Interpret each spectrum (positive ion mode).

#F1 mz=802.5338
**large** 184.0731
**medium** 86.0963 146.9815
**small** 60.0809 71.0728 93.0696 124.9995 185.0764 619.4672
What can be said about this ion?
Main product ions: 146.9815 C2H5NaO4P+, 86.0963 C5H12N+. Tentative composition C44H78NNaO8P+. Likely class: Glycerophospholipids. Energy setting: 27.5.

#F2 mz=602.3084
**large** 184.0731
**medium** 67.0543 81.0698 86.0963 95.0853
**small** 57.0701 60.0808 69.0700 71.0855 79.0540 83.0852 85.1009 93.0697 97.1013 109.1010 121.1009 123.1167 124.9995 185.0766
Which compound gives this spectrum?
Formula candidates: C29H49NO10P+, score 0.59; C34H45NNaO7+, score 0.12. If C29H49NO10P+: peaks explained: 109.1010 C8H13+, 95.0853 C7H11+, 86.0963 C5H12N+, 81.0698 C6H9+, 67.0543 C5H7+, 57.0701 C4H9+. Energy setting: 27.5.

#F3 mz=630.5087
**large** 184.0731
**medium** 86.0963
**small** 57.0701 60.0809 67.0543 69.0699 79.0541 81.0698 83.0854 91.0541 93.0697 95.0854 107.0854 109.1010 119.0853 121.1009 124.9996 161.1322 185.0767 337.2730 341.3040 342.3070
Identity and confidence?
Small ions: 95.0854 C7H11+, 86.0963 C5H12N+, 81.0698 C6H9+. Energy setting: 27.5.

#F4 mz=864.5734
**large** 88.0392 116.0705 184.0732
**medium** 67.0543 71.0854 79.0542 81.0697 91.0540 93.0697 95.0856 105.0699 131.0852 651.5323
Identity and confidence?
Fragment formulas: 116.0705 C5H10NO2+, 95.0856 C7H11+, 91.0540 C7H7+, 88.0392 C3H6NO2+, 81.0697 C6H9+, 67.0543 C5H7+. Likely formula C48H82NO10P ([M+H]+, ion C48H83NO10P+). Energy setting: 27.5.

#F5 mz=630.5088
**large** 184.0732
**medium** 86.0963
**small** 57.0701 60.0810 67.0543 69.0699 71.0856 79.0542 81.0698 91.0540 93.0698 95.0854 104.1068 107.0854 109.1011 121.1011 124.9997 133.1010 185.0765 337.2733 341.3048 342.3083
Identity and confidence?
Small ions: 86.0963 C5H12N+, 81.0698 C6H9+. Energy setting: 27.5.

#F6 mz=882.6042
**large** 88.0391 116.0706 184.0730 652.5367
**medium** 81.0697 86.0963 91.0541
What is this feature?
Small ions: 116.0706 C5H10NO2+, 91.0541 C7H7+, 88.0391 C3H6NO2+, 86.0963 C5H12N+, 81.0697 C6H9+. Energy setting: 27.5.

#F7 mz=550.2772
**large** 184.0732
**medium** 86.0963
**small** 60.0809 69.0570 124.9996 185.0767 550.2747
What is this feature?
Formula candidates: C25H45NO10P+, score 0.67; C30H41NNaO7+, score 0.15. The first would be C25H44NO10P as [M+H]+. If C25H45NO10P+: fragments: 124.9996 C2H6O4P+, 86.0963 C5H12N+. Energy setting: 27.5.

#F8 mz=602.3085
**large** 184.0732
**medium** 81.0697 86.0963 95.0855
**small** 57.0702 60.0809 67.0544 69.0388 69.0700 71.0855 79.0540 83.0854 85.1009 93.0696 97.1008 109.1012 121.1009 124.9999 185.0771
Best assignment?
Formula candidates: C29H49NO10P+, score 0.61; C34H45NNaO7+, score 0.09. If C29H49NO10P+: main product ions: 86.0963 C5H12N+, 81.0697 C6H9+. Energy setting: 27.5.
